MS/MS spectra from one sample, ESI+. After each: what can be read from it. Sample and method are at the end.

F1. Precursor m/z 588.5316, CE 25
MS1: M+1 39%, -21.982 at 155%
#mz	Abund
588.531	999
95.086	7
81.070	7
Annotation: Tentatively the lipid Cer 36:1;O2 (C36H71NO3, [M+Na]+). This ion alone may not settle the call. (p = 0.67). Observed at 12.0 min.
Fragment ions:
81.070 C6H9+
95.086 C7H11+
588.531 C36H71NNaO3+ precursor

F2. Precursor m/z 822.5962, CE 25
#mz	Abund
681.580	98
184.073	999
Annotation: Best ion formula, uncertain: C47H85NO8P+. Class: Glycerophospholipids. (p = 0.90) The spectrum may be mixed. Observed at 11.8 min.
Fragment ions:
184.073 C5H15NO4P+

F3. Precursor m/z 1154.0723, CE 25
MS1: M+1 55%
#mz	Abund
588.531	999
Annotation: Composition C72H142N2NaO6+; not identified further. This ion alone may not settle the call. Much of the strong signal is not assigned to this ion. Observed at 11.9 min.

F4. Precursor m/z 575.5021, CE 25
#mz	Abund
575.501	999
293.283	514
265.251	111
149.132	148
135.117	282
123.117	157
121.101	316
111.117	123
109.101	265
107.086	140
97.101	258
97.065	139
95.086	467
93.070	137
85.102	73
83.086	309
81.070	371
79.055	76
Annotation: Best ion formula, uncertain: C37H67O4+. Observed at 11.8 min.
Fragment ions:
79.055 C6H7+
81.070 C6H9+
83.086 C6H11+
85.102 C6H13+
93.070 C7H9+
95.086 C7H11+
97.065 C6H9O+
97.101 C7H13+
107.086 C8H11+
109.101 C8H13+
111.117 C8H15+
121.101 C9H13+
123.117 C9H15+
135.117 C10H15+
149.132 C11H17+
293.283 C20H37O+
575.501 C37H67O4+ precursor

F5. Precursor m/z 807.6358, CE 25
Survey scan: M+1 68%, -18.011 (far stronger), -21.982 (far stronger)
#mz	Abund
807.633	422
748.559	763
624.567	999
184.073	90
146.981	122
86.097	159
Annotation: Composition C45H89N2NaO6P+; not identified further. Observed at 11.8 min.

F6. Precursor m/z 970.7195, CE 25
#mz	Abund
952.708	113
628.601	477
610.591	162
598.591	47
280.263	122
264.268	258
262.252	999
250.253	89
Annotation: Tentatively the lipid Hex2Cer 42:3;O2 (C54H99NO13, [M+H]+). (p = 0.71). Observed at 11.7 min.
Fragment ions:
250.253 C17H32N+
262.252 C18H32N+
264.268 C18H34N+
280.263 C18H34NO+
598.591 C41H76NO+
610.591 C42H76NO+
628.601 C42H78NO2+
952.708 C54H98NO12+

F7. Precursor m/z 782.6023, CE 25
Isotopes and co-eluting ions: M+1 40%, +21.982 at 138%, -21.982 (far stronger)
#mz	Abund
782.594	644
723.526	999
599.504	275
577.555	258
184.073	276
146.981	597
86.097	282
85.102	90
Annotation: Fragments with one fitting formula: 86.097 C5H12N+, 85.102 C6H13+. Formula: undetermined. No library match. Observed at 11.9 min.

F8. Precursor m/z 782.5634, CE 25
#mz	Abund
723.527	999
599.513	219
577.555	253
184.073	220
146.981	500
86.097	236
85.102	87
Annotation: Best ion formula, uncertain: C42H82NNaO8P+. This scan alone may not settle the call. The spectrum may be mixed. Observed at 11.9 min.

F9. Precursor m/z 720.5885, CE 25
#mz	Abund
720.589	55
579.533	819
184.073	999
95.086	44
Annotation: Likely formula C40H82NO7P ([M+H]+, ion C40H83NO7P+). Class: Glycerophospholipids. (p = 0.82) The spectrum may be mixed. Observed at 11.9 min.
Fragment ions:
95.086 C7H11+
184.073 C5H15NO4P+
720.589 C40H83NO7P+ precursor

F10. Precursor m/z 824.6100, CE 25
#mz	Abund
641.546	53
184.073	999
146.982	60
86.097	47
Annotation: Best ion formula, uncertain: C45H88NNaO8P+. This ion alone may not settle the call. (p = 0.76) The spectrum may be mixed. Observed at 11.9 min.
Fragment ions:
86.097 C5H12N+
146.982 C2H5NaO4P+
641.546 C40H74NaO4+

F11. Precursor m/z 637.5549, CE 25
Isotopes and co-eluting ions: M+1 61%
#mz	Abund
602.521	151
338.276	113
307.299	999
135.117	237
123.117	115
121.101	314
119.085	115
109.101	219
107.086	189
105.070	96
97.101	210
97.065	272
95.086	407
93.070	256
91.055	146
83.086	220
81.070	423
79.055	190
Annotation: Best ion formula, uncertain: C43H73O3+. Observed at 11.9 min.
Fragment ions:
79.055 C6H7+
81.070 C6H9+
83.086 C6H11+
91.055 C7H7+
93.070 C7H9+
95.086 C7H11+
97.065 C6H9O+
97.101 C7H13+
105.070 C8H9+
107.086 C8H11+
109.101 C8H13+
119.085 C9H11+
121.101 C9H13+
123.117 C9H15+
135.117 C10H15+
307.299 C21H39O+

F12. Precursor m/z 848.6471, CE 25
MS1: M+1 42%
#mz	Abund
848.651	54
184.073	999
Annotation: Likely formula C50H90NO7P ([M+H]+, ion C50H91NO7P+). (p = 0.86). Observed at 11.7 min.
Fragment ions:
184.073 C5H15NO4P+
848.651 C50H91NO7P+ precursor

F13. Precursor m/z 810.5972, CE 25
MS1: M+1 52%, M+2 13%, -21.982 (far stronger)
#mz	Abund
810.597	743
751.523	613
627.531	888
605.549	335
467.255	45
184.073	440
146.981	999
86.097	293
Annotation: Fragments with one fitting formula: 86.097 C5H12N+. Formula: undetermined. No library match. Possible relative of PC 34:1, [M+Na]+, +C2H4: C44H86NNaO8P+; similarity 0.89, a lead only. Observed at 11.8 min.

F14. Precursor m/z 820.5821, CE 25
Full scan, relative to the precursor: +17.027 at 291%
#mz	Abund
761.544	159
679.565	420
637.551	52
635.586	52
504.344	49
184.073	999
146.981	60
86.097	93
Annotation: Composition C47H83NO8P+; not identified further. Class: Glycerophospholipids. This scan alone may not settle the call. (p = 0.96). Observed at 11.8 min.
Fragment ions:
86.097 C5H12N+
184.073 C5H15NO4P+
504.344 C26H51NO6P+

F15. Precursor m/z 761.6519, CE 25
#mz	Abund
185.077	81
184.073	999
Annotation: Likely formula C43H89N2O6P ([M+H]+, ion C43H90N2O6P+). (p = 0.88) The spectrum may be mixed. Observed at 12.0 min.
Fragment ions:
184.073 C5H15NO4P+

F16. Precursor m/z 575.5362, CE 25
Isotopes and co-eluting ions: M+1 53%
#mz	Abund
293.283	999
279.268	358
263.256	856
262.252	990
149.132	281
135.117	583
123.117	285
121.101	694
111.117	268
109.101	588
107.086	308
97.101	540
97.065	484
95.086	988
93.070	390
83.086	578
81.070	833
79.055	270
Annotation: Fragments with one fitting formula: 149.132 C11H17+, 135.117 C10H15+, 123.117 C9H15+, 121.101 C9H13+, 111.117 C8H15+, 109.101 C8H13+, 107.086 C8H11+, 97.101 C7H13+, 97.065 C6H9O+, 95.086 C7H11+, 93.070 C7H9+, 83.086 C6H11+, 81.070 C6H9+, 79.055 C6H7+. Formula: undetermined. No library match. Observed at 12.0 min.

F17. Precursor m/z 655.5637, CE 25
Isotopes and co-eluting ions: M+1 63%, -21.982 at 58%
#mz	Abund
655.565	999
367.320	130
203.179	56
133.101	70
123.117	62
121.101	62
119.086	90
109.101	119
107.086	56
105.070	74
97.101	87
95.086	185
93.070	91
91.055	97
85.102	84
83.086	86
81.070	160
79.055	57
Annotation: Likely formula C43H76O5 ([M+H-H2O]+, ion C43H75O4+). Class: Glycerolipids. (p = 0.87). Observed at 11.8 min.
Fragment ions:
79.055 C6H7+
81.070 C6H9+
83.086 C6H11+
85.102 C6H13+
91.055 C7H7+
93.070 C7H9+
95.086 C7H11+
97.101 C7H13+
105.070 C8H9+
107.086 C8H11+
109.101 C8H13+
119.086 C9H11+
121.101 C9H13+
123.117 C9H15+
133.101 C10H13+
203.179 C15H23+
367.320 C23H43O3+
655.565 C43H75O4+ precursor

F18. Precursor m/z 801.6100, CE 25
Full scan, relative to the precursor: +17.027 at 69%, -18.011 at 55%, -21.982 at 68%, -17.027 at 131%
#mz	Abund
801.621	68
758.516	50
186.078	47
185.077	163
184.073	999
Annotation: Tentatively the lipid PC 34:1 (C42H82NO8P, [M+CH3CN+H]+). This ion alone may not settle the call. (p = 0.55). Observed at 11.9 min.
Fragment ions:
184.073 C5H15NO4P+
801.621 C44H86N2O8P+ precursor

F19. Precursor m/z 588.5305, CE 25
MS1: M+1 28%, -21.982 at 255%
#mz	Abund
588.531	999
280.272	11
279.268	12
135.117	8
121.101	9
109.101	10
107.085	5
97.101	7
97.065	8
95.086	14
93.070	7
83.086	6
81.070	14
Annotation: Tentatively the lipid Cer 36:1;O2 (C36H71NO3, [M+Na]+). This ion alone may not settle the call. (p = 0.67). Observed at 11.9 min.
Fragment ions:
81.070 C6H9+
83.086 C6H11+
93.070 C7H9+
95.086 C7H11+
97.065 C6H9O+
97.101 C7H13+
107.085 C8H11+
109.101 C8H13+
121.101 C9H13+
135.117 C10H15+
279.268 C19H35O+
588.531 C36H71NNaO3+ precursor

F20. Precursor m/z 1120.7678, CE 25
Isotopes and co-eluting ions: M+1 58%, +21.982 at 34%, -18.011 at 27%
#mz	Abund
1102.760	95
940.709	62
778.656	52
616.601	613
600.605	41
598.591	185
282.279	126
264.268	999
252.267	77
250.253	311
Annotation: Likely formula C59H109NO18 ([M+H]+, ion C59H110NO18+). Class: Sphingolipids. (p = 0.94). Observed at 11.9 min.
Fragment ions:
250.253 C17H32N+
264.268 C18H34N+
282.279 C18H36NO+
778.656 C47H88NO7+
940.709 C53H98NO12+
1102.760 C59H108NO17+
Chance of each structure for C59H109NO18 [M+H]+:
0.07 CCCCCCCCC=CCCCCCCCCCCCCC(=O)NC(COC1OC(CO)C(OC2OC(CO)C(OC3OC(CO)C(O)C(O)C3O)C(O)C2O)C(O)C1O)C(O)C=CCCCCCCCCCCCCC (in silico)
0.05 CCCCCCCCC=CCCCCCCCCCCCCCC(=O)NC(COC1OC(CO)C(OC2OC(CO)C(OC3OC(CO)C(O)C(O)C3O)C(O)C2O)C(O)C1O)C(O)C=CCCCCCCCCCCCC (in silico)
0.88 other

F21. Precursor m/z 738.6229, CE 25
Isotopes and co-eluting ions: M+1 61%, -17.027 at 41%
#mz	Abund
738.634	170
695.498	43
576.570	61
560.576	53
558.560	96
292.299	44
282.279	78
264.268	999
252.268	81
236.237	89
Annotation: Probably HexCer 38:1;O2, C44H85NO8, as [M+H-H2O]+. (p = 0.82). Observed at 12.0 min.
Fragment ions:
236.237 C16H30N+
252.268 C17H34N+
264.268 C18H34N+
282.279 C18H36NO+
558.560 C38H72NO+
560.576 C38H74NO+
576.570 C38H74NO2+
738.634 C44H84NO7+ precursor

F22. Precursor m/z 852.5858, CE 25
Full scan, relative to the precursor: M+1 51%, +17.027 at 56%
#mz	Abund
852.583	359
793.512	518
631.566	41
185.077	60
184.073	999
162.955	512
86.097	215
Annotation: Probably PC 38:2, C46H88NO8P, as [M+K]+. This ion alone may not settle the call. (p = 0.88). Observed at 11.9 min.
Fragment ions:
86.097 C5H12N+
162.955 C2H5KO4P+
631.566 C41H75O4+
852.583 C46H88KNO8P+ precursor

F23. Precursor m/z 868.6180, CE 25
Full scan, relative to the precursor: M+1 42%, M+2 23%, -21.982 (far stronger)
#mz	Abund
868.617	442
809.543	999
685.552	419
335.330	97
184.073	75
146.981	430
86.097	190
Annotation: Composition C50H88NNaO7P+; not identified further. Class: Glycerophospholipids. This ion alone may not settle the call. (p = 0.97). Observed at 11.9 min.
Fragment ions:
86.097 C5H12N+
146.981 C2H5NaO4P+
335.330 C23H43O+
868.617 C50H88NNaO7P+ precursor

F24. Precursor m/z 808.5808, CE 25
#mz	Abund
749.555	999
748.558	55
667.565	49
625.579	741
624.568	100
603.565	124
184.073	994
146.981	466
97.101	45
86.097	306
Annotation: Composition C44H84NNaO8P+; not identified further. Class: Glycerophospholipids. This ion alone may not settle the call. (p = 0.98) The spectrum may be mixed. Observed at 11.9 min.
Fragment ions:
86.097 C5H12N+
97.101 C7H13+
146.981 C2H5NaO4P+
624.568 C40H75NNaO2+
625.579 C39H77O5+

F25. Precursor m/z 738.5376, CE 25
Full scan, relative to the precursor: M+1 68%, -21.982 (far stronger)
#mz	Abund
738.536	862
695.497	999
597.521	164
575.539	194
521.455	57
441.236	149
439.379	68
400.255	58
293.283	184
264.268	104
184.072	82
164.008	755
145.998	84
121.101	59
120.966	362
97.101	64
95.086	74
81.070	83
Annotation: Losses from the precursor: C2H8NO4P to 597.521. Fragments with one fitting formula: 121.101 C9H13+, 97.101 C7H13+, 95.086 C7H11+, 81.070 C6H9+. Formula: undetermined. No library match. Observed at 11.9 min.

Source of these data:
Source: Homo sapiens
MS platform: ABI Sciex 6600 TripleTOF
Study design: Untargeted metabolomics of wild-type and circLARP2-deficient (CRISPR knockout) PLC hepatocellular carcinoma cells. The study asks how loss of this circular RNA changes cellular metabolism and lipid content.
Sample: genotype: circLARP2 knockout; strain: PLC/PRF/5 (PLC) hepatocellular carcinoma cell line; material: Cultured cells; chromatography: HILIC; ACQUITY UPLC BEH Amide (100 x 2.1mm,1.7um)
Study: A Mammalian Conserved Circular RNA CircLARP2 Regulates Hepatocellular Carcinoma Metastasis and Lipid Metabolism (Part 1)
